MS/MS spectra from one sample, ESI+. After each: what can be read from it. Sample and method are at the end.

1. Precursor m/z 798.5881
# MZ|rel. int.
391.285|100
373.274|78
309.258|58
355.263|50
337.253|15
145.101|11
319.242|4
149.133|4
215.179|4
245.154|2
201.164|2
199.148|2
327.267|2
[2M+NH4]+ of C24H38O4; probably 12-Ketolithocholic acid, CC(CCC(=O)O)C1CCC2C3CCC4CC(O)CCC4(C)C3CC(=O)C12C or a near isomer. Class: Steroids and steroid derivatives. This ion alone may not settle the call. It comes off at 277 s.
Peak assignments: m/z 391.285 C24H39O4+; m/z 373.274 C24H37O3+; m/z 355.263 C24H35O2+; m/z 337.253 C24H33O+; m/z 319.242 C24H31+; m/z 309.258 C23H33+; m/z 215.179 C16H23+; m/z 149.133 C11H17+; m/z 145.101 C11H13+

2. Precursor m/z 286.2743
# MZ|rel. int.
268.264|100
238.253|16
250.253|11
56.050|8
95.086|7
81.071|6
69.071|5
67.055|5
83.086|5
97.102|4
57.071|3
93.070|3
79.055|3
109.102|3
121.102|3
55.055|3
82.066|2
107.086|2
Likely formula C17H35NO2 ([M+H]+, ion C17H36NO2+). Class: Organooxygen compounds. It comes off at 285 s.
Peak assignments: m/z 268.264 C17H34NO+ loss of H2O; m/z 250.253 C17H32N+ loss of 2 H2O; m/z 238.253 C16H32N+ loss of CH4O2; m/z 95.086 C7H11+; m/z 83.086 C6H11+; m/z 81.071 C6H9+; m/z 69.071 C5H9+; m/z 67.055 C5H7+; m/z 56.050 C3H6N+

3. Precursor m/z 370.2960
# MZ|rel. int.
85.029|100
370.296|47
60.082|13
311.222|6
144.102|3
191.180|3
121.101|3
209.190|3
Likely formula C21H40NO4 ([M]+, ion C21H40NO4+). Class: Fatty Acyls. It comes off at 286 s.
Peak assignments: m/z 370.296 C21H40NO4+ precursor; m/z 311.222 C18H31O4+ loss of C3H9N; m/z 85.029 C4H5O2+; m/z 60.082 C3H10N+

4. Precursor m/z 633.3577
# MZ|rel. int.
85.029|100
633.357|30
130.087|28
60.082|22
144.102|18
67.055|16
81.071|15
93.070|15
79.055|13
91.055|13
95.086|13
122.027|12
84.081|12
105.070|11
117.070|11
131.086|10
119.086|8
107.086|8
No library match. Formula candidates: C34H53N2O7S+ (89% of fragment height). Low-mass fragments fit 144.102 C7H14NO2+, 131.086 C10H11+, 130.087 C6H12NO2+, 119.086 C9H11+, 117.070 C9H9+, 107.086 C8H11+, 105.070 C8H9+, 95.086 C7H11+, 93.070 C7H9+, 91.055 C7H7+, 85.029 C4H5O2+, 84.081 C5H10N+, 81.071 C6H9+, 79.055 C6H7+. It comes off at 290 s.

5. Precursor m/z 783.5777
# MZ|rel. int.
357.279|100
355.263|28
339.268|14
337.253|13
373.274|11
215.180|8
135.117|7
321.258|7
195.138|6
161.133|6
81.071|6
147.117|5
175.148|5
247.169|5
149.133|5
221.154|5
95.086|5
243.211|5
Tentative composition C48H79O8+. It comes off at 292 s.
Peak assignments: m/z 373.274 C24H37O3+; m/z 357.279 C24H37O2+; m/z 355.263 C24H35O2+; m/z 339.268 C24H35O+; m/z 337.253 C24H33O+; m/z 321.258 C24H33+; m/z 247.169 C16H23O2+; m/z 243.211 C18H27+; m/z 221.154 C14H21O2+; m/z 215.180 C16H23+; m/z 195.138 C12H19O2+; m/z 175.148 C13H19+; m/z 161.133 C12H17+; m/z 149.133 C11H17+; m/z 147.117 C11H15+; m/z 135.117 C10H15+; m/z 95.086 C7H11+; m/z 81.071 C6H9+
Possible structures for C48H78O8 [M+H]+ (probability): CC(CCC(=O)O)C1CCC2C3C(O)CC4CC(OC(=O)CCC(C)C5CCC6C7C(O)CC8CC(O)CCC8(C)C7CC(O)C56C)CCC4(C)C3CCC12C (0.08); CC(CCC(=O)OC1CCC2(C)C(C1)CC(O)C1C2CC(O)C2(C)C(C(C)CCC(=O)O)CCC12)C1CCC2C3CCC4CC(O)CCC4(C)C3CC(O)C12C (0.03); not listed (0.89)

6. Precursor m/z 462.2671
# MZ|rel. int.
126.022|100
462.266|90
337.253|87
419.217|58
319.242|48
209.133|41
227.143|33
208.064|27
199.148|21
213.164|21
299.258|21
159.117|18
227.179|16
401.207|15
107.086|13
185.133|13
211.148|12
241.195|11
Tentative composition C26H40NO4S+. It comes off at 299 s.
Peak assignments: m/z 462.266 C26H40NO4S+ precursor; m/z 337.253 C24H33O+; m/z 319.242 C24H31+; m/z 299.258 C18H35O3+; m/z 241.195 C18H25+; m/z 227.143 C16H19O+; m/z 213.164 C16H21+; m/z 211.148 C16H19+; m/z 209.133 C16H17+; m/z 208.064 C7H14NO4S+; m/z 199.148 C15H19+; m/z 185.133 C14H17+; m/z 159.117 C12H15+; m/z 126.022 C2H8NO3S+; m/z 107.086 C8H11+

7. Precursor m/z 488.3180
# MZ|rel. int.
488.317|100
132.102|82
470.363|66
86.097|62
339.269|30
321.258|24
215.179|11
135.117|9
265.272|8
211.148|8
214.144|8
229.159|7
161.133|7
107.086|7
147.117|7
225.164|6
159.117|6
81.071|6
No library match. No formula scored well. Low-mass fragments fit 161.133 C12H17+, 159.117 C12H15+, 147.117 C11H15+, 135.117 C10H15+, 132.102 C6H14NO2+, 107.086 C8H11+, 86.097 C5H12N+, 81.071 C6H9+. It comes off at 300 s.

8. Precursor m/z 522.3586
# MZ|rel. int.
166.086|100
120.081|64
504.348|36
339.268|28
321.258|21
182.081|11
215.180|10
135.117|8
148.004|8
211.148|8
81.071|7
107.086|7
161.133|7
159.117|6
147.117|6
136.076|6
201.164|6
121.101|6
[M+H-H2O]+ of C33H49NO5; probably Phenylalanine conjugated chenodeoxycholic acid, CC(CCC(=O)NC(Cc1ccccc1)C(=O)O)C1CCC2C3C(O)CC4CC(O)CCC4(C)C3CCC12C or a near isomer. Class: Steroids and steroid derivatives. It comes off at 302 s.
Peak assignments: m/z 504.348 C33H46NO3+ loss of H2O; m/z 339.268 C24H35O+; m/z 321.258 C24H33+; m/z 215.180 C16H23+; m/z 211.148 C16H19+; m/z 201.164 C15H21+; m/z 182.081 C9H12NO3+; m/z 166.086 C9H12NO2+; m/z 161.133 C12H17+; m/z 159.117 C12H15+; m/z 147.117 C11H15+; m/z 136.076 C8H10NO+; m/z 135.117 C10H15+; m/z 121.101 C9H13+; m/z 120.081 C8H10N+; m/z 107.086 C8H11+; m/z 81.071 C6H9+
Possible structures (probability): Phe-DCA, CC(CCC(=O)NC(Cc1ccccc1)C(=O)O)C1CCC2C3CCC4CC(O)CCC4(C)C3CC(O)C12C as [M+H-H2O]+ (0.10); CC(CCC(=O)NC(Cc1ccccc1)C(=O)O)C1CCC2C3CC=C4CC(O)CCC4(C)C3CCC12C as [M+H]+ (0.09); Phenylalanine conjugated chenodeoxycholic acid, CC(CCC(=O)NC(Cc1ccccc1)C(=O)O)C1CCC2C3C(O)CC4CC(O)CCC4(C)C3CCC12C as [M+H-H2O]+ (0.05); not listed (0.76)

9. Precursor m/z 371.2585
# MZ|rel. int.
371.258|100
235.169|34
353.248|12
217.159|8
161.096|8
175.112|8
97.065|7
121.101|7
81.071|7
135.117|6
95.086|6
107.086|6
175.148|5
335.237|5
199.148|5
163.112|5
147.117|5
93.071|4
[M+H]+ of C24H34O3, probably 3-oxochola-4,6-dien-24-oate, CC(CCC(=O)O)C1CCC2C3C=CC4=CC(=O)CCC4(C)C3CCC12C. Class: Steroids and steroid derivatives. It comes off at 307 s.
Peak assignments: m/z 371.258 C24H35O3+ precursor; m/z 353.248 C24H33O2+ loss of H2O; m/z 335.237 C24H31O+ loss of 2 H2O; m/z 235.169 C15H23O2+; m/z 217.159 C15H21O+; m/z 199.148 C15H19+; m/z 175.148 C13H19+; m/z 175.112 C12H15O+; m/z 163.112 C11H15O+; m/z 161.096 C11H13O+; m/z 147.117 C11H15+; m/z 135.117 C10H15+; m/z 121.101 C9H13+; m/z 107.086 C8H11+; m/z 97.065 C6H9O+; m/z 95.086 C7H11+; m/z 93.071 C7H9+; m/z 81.071 C6H9+
Possible structures for C24H34O3 [M+H]+ (probability): 3-oxochola-4,6-dien-24-oate, CC(CCC(=O)O)C1CCC2C3C=CC4=CC(=O)CCC4(C)C3CCC12C (0.86); C=CCC1CC2=CC(=O)CCC2(C)C2CCC3(C)C(CC(=O)O)CCC3C12 (0.03); not listed (0.11)

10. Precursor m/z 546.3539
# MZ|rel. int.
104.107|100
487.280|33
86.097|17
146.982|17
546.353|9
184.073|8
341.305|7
Likely formula C26H54NO7P ([M+Na]+, ion C26H54NNaO7P+). Class: Glycerophospholipids. It comes off at 316 s.
Peak assignments: m/z 546.353 C26H54NNaO7P+ precursor; m/z 487.280 C23H45NaO7P+ loss of C3H9N; m/z 341.305 C21H41O3+; m/z 146.982 C2H5NaO4P+; m/z 104.107 C5H14NO+; m/z 86.097 C5H12N+

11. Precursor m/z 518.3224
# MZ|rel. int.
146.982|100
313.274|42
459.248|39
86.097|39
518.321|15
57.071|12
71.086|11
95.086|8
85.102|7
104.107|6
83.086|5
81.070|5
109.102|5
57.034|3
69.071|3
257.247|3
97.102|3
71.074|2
Probably LPC 16:0, C24H50NO7P, as [M+Na]+. It comes off at 318 s.
Peak assignments: m/z 518.321 C24H50NNaO7P+ precursor; m/z 459.248 C21H41NaO7P+ loss of C3H9N; m/z 313.274 C19H37O3+; m/z 146.982 C2H5NaO4P+; m/z 109.102 C8H13+; m/z 104.107 C5H14NO+; m/z 95.086 C7H11+; m/z 86.097 C5H12N+; m/z 85.102 C6H13+; m/z 83.086 C6H11+; m/z 81.070 C6H9+; m/z 71.086 C5H11+; m/z 57.071 C4H9+

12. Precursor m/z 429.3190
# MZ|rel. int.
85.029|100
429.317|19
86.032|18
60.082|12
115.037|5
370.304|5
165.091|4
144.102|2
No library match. No formula scored well. Low-mass fragments fit 85.029 C4H5O2+. It comes off at 322 s.

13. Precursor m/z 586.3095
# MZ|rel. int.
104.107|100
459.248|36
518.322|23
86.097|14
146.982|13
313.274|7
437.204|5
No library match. No formula scored well. Low-mass fragments fit 104.107 C5H14NO+, 86.097 C5H12N+. It comes off at 325 s.

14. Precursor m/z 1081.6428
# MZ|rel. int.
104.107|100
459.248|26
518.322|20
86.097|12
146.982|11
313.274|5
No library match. No formula scored well. Low-mass fragments fit 104.107 C5H14NO+, 86.097 C5H12N+. It comes off at 327 s.

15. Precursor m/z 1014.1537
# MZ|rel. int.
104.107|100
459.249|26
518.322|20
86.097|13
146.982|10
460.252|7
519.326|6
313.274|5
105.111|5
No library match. No formula scored well. Low-mass fragments fit 104.107 C5H14NO+, 86.097 C5H12N+. It comes off at 328 s.

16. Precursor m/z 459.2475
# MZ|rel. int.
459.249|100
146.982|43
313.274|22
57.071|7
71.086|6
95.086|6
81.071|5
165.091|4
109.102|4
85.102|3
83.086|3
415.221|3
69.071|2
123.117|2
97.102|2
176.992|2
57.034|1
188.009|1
Tentative composition C21H41NaO7P+. Class: Glycerophospholipids. It comes off at 329 s.
Peak assignments: m/z 459.249 C21H41NaO7P+ precursor; m/z 415.221 C19H37NaO6P+ loss of C2H4O; m/z 313.274 C19H37O3+; m/z 165.091 C10H13O2+; m/z 146.982 C2H5NaO4P+; m/z 123.117 C9H15+; m/z 109.102 C8H13+; m/z 97.102 C7H13+; m/z 95.086 C7H11+; m/z 85.102 C6H13+; m/z 83.086 C6H11+; m/z 81.071 C6H9+; m/z 71.086 C5H11+; m/z 69.071 C5H9+; m/z 57.071 C4H9+
Possible structures for C21H41O7P [M+Na]+ (probability): CCCCCCCCCCCCCCCC(=O)OCC(O)COP1(=O)OCCO1 (in silico) (0.12); not listed (0.88)

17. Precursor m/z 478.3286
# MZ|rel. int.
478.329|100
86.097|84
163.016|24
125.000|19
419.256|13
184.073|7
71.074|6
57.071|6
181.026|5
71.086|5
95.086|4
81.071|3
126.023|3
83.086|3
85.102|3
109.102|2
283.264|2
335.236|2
Tentatively the lipid LPC 16:0 (C24H50NO7P, [M+H-H2O]+). It comes off at 329 s.
Peak assignments: m/z 478.329 C24H49NO6P+ precursor; m/z 419.256 C21H40O6P+ loss of C3H9N; m/z 184.073 C5H15NO4P+; m/z 181.026 C5H10O5P+; m/z 163.016 C5H8O4P+; m/z 125.000 C2H6O4P+; m/z 95.086 C7H11+; m/z 86.097 C5H12N+; m/z 71.086 C5H11+; m/z 57.071 C4H9+

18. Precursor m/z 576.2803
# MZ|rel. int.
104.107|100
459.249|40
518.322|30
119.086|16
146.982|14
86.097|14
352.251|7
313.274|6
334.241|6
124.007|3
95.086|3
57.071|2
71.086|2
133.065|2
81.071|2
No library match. No formula scored well. Low-mass fragments fit 119.086 C9H11+, 104.107 C5H14NO+, 86.097 C5H12N+. It comes off at 331 s.

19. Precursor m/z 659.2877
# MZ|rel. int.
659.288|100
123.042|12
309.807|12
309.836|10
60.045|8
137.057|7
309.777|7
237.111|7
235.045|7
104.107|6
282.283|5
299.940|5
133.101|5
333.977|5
Tentative composition C33H50NaO8P2+. This ion alone may not settle the call. It comes off at 334 s.

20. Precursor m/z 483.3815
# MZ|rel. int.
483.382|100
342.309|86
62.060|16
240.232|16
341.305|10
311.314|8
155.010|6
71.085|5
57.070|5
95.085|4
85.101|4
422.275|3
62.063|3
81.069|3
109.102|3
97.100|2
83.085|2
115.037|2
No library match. No formula scored well. Low-mass fragments fit 71.085 C5H11+, 62.060 C2H8NO+, 57.070 C4H9+. It comes off at 336 s.

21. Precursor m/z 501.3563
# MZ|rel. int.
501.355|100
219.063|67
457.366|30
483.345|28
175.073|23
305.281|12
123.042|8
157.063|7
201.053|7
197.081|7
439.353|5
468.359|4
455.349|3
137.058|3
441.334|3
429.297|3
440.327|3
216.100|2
Likely formula C29H50O5 ([M+Na]+, ion C29H50NaO5+). It comes off at 340 s.
Peak assignments: m/z 501.355 C29H50NaO5+ precursor; m/z 483.345 C29H48NaO4+ loss of H2O; m/z 457.366 C28H50NaO3+ loss of CO2; m/z 455.349 C28H48NaO3+ loss of CH2O2; m/z 441.334 C27H46NaO3+ loss of C2H4O2; m/z 305.281 C19H38NaO+; m/z 219.063 C10H12NaO4+; m/z 201.053 C10H10NaO3+; m/z 197.081 C10H13O4+; m/z 175.073 C9H12NaO2+; m/z 157.063 C9H10NaO+; m/z 137.058 C6H10NaO2+; m/z 123.042 C5H8NaO2+
Possible structures for C29H50O5 [M+Na]+ (probability): CC1=C(C)C2(OO)OC(C)(CCCC(C)CCCC(C)CCCC(C)C)CCC23OC3(C)C1=O (0.30); CC1=C2CCC(C)(CCCC(C)CCCC(C)CCCC(C)C)OC2(OO)C2(C)OC2(C)C1=O (0.16); CCCCCCCCCCCCCCCCC1(C)CCC23OC2(C)C(=O)C(C)=C(C)C3(OO)O1 (0.05); CC1=C(C)C2(OO)OC(C)(CCCC(C)CCCC(C)CCCC(C)CO)CCC2=C(C)C1=O (in silico) (0.03); not listed (0.46)

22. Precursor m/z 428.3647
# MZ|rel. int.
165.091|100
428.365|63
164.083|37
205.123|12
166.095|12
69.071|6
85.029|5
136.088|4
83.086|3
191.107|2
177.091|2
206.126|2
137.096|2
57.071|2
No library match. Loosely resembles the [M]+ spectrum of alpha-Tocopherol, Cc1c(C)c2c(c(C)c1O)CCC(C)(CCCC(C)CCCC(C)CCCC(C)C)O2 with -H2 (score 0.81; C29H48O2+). No formula scored well. Low-mass fragments fit 69.071 C5H9+. It comes off at 345 s.

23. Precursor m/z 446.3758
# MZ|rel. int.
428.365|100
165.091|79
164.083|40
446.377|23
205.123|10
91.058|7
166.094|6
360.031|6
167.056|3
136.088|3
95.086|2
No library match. Formula candidates: C25H53NO3P+ (66% of fragment height); C27H48N3O2+ (66% of fragment height). Mass differences fit H2O to 428.365. It comes off at 347 s.

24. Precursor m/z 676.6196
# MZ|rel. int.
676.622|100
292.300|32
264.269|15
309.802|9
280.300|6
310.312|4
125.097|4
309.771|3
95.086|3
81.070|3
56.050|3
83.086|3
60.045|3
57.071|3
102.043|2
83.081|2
Tentatively the lipid Cer 41:0;O3 (C41H83NO4, [M+Na]+). This ion alone may not settle the call. It comes off at 350 s.
Peak assignments: m/z 676.622 C41H83NNaO4+ precursor; m/z 310.312 C20H40NO+; m/z 292.300 C20H38N+; m/z 280.300 C19H38N+; m/z 264.269 C18H34N+; m/z 125.097 C8H13O+; m/z 95.086 C7H11+; m/z 83.086 C6H11+; m/z 81.070 C6H9+; m/z 60.045 C2H6NO+; m/z 57.071 C4H9+; m/z 56.050 C3H6N+

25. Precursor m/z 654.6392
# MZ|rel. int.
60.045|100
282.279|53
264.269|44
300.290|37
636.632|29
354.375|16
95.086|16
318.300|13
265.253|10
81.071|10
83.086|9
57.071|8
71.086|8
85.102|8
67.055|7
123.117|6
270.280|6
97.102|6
Tentatively the lipid Cer 41:0;O3 (C41H83NO4, [M+H]+). It comes off at 350 s.
Peak assignments: m/z 636.632 C41H82NO3+ loss of H2O; m/z 354.375 C23H48NO+; m/z 318.300 C18H40NO3+; m/z 300.290 C18H38NO2+; m/z 282.279 C18H36NO+; m/z 270.280 C17H36NO+; m/z 265.253 C18H33O+; m/z 264.269 C18H34N+; m/z 123.117 C9H15+; m/z 97.102 C7H13+; m/z 95.086 C7H11+; m/z 85.102 C6H13+; m/z 83.086 C6H11+; m/z 81.071 C6H9+; m/z 71.086 C5H11+; m/z 67.055 C5H7+; m/z 60.045 C2H6NO+; m/z 57.071 C4H9+

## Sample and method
Organism or sample type: Mus musculus
MS platform: Q Exactive
This injection: treatment: spike-in Trp-CDCA; material: feces; genotype: ApoE knockout; dose: 0.3 uM
Project: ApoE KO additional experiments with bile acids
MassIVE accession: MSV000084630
